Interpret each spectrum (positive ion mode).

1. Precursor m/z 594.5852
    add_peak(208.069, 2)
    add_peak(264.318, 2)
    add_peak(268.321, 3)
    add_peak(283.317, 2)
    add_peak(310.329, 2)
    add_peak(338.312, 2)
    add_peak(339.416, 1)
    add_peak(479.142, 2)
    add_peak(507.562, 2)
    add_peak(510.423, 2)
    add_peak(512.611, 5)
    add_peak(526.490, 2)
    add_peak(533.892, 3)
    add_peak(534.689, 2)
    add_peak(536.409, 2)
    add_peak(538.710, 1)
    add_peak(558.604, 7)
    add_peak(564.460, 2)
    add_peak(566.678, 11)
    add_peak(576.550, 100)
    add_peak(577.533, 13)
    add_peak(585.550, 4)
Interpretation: Best ion formula, uncertain: C38H76NO3+. RT 23.8 min.

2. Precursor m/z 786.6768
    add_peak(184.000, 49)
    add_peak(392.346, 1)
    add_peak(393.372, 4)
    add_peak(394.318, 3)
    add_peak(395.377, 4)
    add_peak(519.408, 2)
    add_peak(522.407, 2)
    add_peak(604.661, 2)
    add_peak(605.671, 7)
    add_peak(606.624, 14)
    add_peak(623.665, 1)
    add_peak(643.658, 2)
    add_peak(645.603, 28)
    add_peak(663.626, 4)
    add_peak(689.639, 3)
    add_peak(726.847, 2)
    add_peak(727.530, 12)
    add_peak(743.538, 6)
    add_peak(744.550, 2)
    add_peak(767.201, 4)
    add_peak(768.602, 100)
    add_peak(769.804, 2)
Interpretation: Best ion formula, uncertain: C46H90NO8+. The selected precursor is its M+2 isotope peak. RT 23.8 min.

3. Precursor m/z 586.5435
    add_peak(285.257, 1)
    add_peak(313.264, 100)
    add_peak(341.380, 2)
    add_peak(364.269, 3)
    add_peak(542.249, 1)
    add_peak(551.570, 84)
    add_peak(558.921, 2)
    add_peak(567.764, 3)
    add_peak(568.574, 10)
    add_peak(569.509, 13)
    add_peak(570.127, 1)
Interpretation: The ion is C35H72NO5+. A better scan would help confirm this. RT 23.4 min.

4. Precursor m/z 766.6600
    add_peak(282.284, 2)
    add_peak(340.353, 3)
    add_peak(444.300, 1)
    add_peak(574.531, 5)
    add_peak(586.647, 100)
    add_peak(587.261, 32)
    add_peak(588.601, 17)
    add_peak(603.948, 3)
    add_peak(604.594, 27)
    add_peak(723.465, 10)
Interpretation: Best ion formula, uncertain: C46H88NO7+. RT 23.7 min.

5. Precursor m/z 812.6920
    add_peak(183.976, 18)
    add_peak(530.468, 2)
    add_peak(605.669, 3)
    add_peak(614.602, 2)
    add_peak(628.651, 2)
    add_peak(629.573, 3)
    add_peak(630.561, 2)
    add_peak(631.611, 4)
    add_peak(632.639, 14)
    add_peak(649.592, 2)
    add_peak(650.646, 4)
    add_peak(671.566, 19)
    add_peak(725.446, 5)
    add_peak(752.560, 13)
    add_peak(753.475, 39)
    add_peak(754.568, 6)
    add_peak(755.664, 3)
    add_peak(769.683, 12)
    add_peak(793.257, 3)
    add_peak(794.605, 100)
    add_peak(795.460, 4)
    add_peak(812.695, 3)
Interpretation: Best ion formula, uncertain: C48H92NO8+. The selected precursor is its M+2 isotope peak. RT 23.7 min.

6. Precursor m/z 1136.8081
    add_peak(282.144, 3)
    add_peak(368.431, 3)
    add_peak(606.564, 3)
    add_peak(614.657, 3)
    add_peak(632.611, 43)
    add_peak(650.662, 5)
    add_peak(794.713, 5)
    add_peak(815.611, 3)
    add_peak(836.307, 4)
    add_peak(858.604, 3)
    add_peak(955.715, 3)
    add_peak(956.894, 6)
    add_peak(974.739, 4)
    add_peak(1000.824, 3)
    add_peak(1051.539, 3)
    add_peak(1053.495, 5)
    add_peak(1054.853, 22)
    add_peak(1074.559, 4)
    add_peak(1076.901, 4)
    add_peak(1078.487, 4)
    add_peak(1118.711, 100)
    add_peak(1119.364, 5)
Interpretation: Best ion formula, uncertain: C60H114NO18+. A better scan would help confirm this. Some main peaks are unassigned, so the spectrum may be mixed. RT 23.9 min.

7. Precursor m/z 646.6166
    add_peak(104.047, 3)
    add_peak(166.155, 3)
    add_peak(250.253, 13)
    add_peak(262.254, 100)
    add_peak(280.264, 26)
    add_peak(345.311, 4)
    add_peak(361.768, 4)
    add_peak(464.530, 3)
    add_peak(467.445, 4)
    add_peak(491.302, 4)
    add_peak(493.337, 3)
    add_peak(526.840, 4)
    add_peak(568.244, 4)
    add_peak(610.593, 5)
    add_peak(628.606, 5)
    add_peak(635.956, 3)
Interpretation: Likely formula C42H79NO3 ([M+H]+, ion C42H80NO3+). A better scan would help confirm this. RT 23.8 min.
Assigned peaks: 628.606 C42H78NO2+ | 262.254 C18H32N+

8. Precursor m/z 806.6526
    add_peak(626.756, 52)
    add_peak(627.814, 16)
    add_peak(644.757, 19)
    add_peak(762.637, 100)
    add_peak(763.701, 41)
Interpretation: The ion is C46H89NNaO8+. This ion alone may not settle the call. RT 23.7 min.

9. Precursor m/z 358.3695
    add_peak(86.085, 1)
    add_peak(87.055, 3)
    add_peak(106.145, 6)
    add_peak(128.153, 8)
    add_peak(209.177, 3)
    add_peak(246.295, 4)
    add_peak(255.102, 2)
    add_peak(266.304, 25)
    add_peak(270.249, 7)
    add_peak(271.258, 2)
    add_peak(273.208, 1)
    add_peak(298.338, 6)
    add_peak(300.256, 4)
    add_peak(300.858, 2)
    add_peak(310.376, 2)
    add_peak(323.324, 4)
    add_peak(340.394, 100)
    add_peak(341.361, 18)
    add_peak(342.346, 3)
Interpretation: Best ion formula, uncertain: C22H48NO2+. RT 23.9 min.

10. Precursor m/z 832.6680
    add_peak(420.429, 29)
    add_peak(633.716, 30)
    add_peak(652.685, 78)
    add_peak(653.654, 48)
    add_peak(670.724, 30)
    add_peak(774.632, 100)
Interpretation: Best ion formula, uncertain: C48H91NNaO8+. This ion alone may not settle the call. RT 23.7 min.

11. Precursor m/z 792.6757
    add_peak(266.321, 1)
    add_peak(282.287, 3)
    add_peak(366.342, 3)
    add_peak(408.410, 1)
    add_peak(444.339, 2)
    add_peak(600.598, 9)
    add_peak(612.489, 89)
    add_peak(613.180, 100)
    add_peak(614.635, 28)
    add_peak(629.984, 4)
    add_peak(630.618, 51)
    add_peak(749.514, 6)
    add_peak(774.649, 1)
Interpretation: Best ion formula, uncertain: C48H90NO7+. RT 23.7 min.

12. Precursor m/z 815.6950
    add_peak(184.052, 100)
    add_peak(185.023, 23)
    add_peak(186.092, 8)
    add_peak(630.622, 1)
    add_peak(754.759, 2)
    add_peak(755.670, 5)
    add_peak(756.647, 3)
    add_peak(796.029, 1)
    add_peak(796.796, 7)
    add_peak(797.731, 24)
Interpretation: Best ion formula, uncertain: C47H94N2O6P+. The selected precursor is its M+2 isotope peak. RT 23.4 min.

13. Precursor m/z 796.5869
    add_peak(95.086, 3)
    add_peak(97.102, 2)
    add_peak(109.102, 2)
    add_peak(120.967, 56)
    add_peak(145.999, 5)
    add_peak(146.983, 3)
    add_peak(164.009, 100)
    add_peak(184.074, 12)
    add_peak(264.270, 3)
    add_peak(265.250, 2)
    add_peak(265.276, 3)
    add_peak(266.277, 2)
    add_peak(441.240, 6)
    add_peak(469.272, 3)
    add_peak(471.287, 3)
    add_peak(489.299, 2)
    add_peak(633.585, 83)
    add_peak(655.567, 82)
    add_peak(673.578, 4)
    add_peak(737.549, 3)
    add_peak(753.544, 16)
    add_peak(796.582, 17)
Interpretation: Best ion formula, uncertain: C43H84NNaO8P+. RT 23.6 min.
Assigned peaks: 796.582 C43H84NNaO8P+ precursor | 753.544 C41H79NaO8P+ | 655.567 C41H76NaO4+ | 633.585 C41H77O4+ | 441.240 C21H39NaO6P+ | 164.009 C2H8NNaO4P+ | 145.999 C2H6NNaO3P+

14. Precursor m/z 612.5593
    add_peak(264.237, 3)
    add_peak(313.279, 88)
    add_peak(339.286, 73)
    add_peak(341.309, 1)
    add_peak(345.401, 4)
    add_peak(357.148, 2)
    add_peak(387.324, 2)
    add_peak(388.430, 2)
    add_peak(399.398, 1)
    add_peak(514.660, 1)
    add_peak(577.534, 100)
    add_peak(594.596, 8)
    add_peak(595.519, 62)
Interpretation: The ion is C37H74NO5+. A better scan would help confirm this. RT 23.5 min.

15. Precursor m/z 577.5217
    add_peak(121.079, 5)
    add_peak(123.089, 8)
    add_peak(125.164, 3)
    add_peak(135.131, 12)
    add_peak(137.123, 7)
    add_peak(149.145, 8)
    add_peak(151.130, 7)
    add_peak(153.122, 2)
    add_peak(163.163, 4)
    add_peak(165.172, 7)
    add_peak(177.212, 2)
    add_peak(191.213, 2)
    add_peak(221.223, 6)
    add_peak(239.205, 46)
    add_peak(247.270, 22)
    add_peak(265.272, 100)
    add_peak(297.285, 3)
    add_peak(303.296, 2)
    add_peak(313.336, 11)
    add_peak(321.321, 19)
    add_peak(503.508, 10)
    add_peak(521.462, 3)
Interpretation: The ion is C37H69O4+. A better scan would help confirm this. Some main peaks are unassigned, so the spectrum may be mixed. RT 23.4 min.

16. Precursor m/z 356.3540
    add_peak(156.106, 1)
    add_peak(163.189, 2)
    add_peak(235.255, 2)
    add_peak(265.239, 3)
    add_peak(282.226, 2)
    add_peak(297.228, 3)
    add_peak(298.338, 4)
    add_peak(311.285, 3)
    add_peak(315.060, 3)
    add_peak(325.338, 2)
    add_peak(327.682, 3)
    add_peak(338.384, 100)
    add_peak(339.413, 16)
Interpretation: The ion is C22H46NO2+. Some main peaks are unassigned, so the spectrum may be mixed. RT 23.5 min.

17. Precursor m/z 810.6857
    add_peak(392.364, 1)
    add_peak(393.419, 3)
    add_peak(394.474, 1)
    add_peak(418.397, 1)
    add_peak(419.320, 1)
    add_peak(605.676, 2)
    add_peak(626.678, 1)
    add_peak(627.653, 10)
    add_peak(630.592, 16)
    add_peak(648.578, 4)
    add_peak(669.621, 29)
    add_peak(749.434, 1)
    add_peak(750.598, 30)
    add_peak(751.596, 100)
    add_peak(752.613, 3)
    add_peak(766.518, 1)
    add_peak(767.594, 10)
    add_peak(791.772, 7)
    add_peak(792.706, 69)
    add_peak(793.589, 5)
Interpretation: Best ion formula, uncertain: C48H92NO8+. A better scan would help confirm this. RT 23.9 min.

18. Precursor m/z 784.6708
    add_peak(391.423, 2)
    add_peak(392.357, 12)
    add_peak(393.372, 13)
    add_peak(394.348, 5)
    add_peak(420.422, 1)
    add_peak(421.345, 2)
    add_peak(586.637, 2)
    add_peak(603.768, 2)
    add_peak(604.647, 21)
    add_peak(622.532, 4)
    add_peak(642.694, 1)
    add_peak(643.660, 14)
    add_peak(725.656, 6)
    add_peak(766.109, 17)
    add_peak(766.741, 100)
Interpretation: Best ion formula, uncertain: C46H90NO8+. A better scan would help confirm this. Some main peaks are unassigned, so the spectrum may be mixed. RT 23.7 min.

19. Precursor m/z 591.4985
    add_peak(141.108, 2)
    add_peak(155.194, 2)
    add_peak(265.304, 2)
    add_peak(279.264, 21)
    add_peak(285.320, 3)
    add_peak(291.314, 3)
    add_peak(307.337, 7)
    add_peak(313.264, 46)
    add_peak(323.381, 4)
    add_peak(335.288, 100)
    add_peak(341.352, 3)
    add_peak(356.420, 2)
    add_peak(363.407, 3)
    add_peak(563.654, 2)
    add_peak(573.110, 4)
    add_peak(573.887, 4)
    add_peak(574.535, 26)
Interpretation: The ion is C35H68NaO5+. This ion alone may not settle the call. RT 23.4 min.

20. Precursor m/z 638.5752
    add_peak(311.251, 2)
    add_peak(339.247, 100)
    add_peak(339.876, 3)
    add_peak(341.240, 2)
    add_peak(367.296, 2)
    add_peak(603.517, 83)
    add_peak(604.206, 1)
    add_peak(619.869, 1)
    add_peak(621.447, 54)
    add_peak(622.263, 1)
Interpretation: The ion is C39H76NO5+. A better scan would help confirm this. Some main peaks are unassigned, so the spectrum may be mixed. RT 23.6 min.

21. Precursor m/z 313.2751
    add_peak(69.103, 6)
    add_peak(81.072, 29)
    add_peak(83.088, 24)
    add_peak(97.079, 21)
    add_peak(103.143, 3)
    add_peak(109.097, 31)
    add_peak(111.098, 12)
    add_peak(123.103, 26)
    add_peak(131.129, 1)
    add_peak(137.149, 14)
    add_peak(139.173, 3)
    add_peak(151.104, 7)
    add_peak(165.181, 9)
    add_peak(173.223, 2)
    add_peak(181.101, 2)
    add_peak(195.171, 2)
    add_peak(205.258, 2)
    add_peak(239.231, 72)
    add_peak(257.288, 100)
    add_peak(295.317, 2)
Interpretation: The ion is C19H37O3+. A better scan would help confirm this. Some main peaks are unassigned, so the spectrum may be mixed. RT 23.4 min.

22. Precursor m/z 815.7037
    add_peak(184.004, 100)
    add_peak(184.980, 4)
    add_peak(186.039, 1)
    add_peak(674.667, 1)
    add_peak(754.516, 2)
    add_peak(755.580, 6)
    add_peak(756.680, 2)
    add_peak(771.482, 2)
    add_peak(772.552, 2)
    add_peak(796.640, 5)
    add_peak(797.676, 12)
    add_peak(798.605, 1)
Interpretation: The ion is C47H96N2O6P+. A better scan would help confirm this. RT 23.8 min.

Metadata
Species: Homo sapiens
Instrument: LTQ Orbitrap Velos
Treatment: viral protein E plasmid
Material: cells
Time: 48 h
Strain: HEK293T
Study: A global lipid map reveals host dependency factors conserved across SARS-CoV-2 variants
